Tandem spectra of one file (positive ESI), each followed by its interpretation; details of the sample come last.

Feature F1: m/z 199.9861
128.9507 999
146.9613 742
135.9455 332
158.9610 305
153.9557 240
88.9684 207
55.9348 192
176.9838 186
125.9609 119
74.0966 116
Reads as inorganic or metal-containing ion. Elutes at 95 s.

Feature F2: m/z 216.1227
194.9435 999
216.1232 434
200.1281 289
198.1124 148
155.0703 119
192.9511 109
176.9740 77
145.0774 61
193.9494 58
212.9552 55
Losses from the precursor: H2O to 198.1124. Best ion formula, uncertain: C10H18NO4+. A better scan would help confirm this. Some main peaks are unassigned, so the spectrum may be mixed. Elutes at 96 s.

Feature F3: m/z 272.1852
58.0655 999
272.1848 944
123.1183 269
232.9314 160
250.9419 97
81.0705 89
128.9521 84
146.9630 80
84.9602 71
Likely formula C14H25NO4 ([M+H]+, ion C14H26NO4+). A better scan would help confirm this. Elutes at 99 s.
Candidates for C14H25NO4 [M+H]+, with the chance of each: 33% CC1(C)CC(OC(=O)CCCC(=O)O)CC(C)(C)N1; 14% COC(=O)CCC(=O)OC1CC(C)(C)NC(C)(C)C1; 6% CC(CC(=O)OC1CC(C)(C)NC(C)(C)C1)C(=O)O; 4% CC(C=O)CC(=O)OC1CC(C)(C)N(O)C(C)(C)C1; 43% none of these

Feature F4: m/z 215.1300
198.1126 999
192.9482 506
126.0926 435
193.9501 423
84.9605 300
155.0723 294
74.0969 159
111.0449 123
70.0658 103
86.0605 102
By mass alone: 111.0449 C6H7O2+, 74.0969 C4H12N+, 70.0658 C4H8N+. Elutes at 99 s.

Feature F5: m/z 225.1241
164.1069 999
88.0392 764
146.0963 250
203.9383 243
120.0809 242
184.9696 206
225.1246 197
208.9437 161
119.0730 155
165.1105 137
By mass alone: 146.0963 C10H12N+, 120.0809 C8H10N+, 88.0392 C3H6NO2+. Possible markers: 120.0809 (phenylalanine immonium). Tentative formulas, best first: C11H17N2O3+ (47% of fragment height). Elutes at 100 s.

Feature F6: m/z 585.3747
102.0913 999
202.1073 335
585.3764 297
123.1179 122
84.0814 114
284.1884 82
Best ion formula, uncertain: C30H53N2O9+. Elutes at 100 s.
Candidates for C30H52N2O9 [M+H]+, with the chance of each: 10% CC1(C)CC(OC(=O)CCC(=O)OC2CC(C)(C)N(CCOC(=O)CCC(=O)O)C(C)(C)C2)CC(C)(C)N1CCO (in silico); 90% none of these

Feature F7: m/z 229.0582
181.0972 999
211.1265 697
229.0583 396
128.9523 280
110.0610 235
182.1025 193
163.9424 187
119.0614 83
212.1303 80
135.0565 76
By mass alone: 110.0610 C6H8NO+. Elutes at 100 s.

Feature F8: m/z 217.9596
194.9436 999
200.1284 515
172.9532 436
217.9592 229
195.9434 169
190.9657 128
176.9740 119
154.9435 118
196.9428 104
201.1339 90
Reads as inorganic or metal-containing ion. Elutes at 102 s.

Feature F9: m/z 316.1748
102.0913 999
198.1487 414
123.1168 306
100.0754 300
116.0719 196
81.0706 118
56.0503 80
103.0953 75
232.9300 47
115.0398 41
By mass alone: 123.1168 C9H15+, 81.0706 C6H9+, 56.0503 C3H6N+. Tentative formulas, best first: C15H26NO6+ (66% of fragment height). Elutes at 104 s.

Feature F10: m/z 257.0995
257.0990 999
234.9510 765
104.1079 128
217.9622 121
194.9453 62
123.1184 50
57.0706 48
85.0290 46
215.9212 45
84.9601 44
Best ion formula, uncertain: C10H18NaO6+. Elutes at 104 s.

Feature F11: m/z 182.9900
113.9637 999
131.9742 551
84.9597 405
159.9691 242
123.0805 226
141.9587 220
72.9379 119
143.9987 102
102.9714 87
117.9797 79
Reads as inorganic or metal-containing ion. Elutes at 105 s.

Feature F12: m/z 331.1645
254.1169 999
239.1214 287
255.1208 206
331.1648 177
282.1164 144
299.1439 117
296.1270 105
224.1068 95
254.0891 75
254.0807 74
Losses from the precursor: H2O + NH3 to 296.1270. Tentative formulas, best first: C18H23N2O4+ (47% of fragment height). Elutes at 106 s.

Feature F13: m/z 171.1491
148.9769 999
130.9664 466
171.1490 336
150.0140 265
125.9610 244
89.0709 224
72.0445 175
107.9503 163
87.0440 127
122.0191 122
Best ion formula, uncertain: C9H19N2O+. Some main peaks are unassigned, so the spectrum may be mixed. Elutes at 108 s.

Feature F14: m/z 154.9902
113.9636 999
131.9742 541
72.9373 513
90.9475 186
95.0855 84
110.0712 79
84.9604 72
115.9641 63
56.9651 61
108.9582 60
Reads as inorganic or metal-containing ion. Elutes at 108 s.

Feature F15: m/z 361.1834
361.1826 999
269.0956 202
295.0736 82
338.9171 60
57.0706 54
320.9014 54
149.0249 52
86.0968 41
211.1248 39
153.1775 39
By mass alone: 86.0968 C5H12N+, 57.0706 C4H9+. Possible markers: 86.0968 (leucine or isoleucine immonium). Elutes at 108 s.

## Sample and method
Organism: Homo sapiens
Acquired on: Q Exactive
Preparation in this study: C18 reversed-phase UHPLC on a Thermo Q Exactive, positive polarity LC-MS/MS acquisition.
Method: C18 RP-UHPLC, positive mode, Q Exactive
Material: blood plasma
Study: ONR HumanStudy
Keywords: Sleep
MassIVE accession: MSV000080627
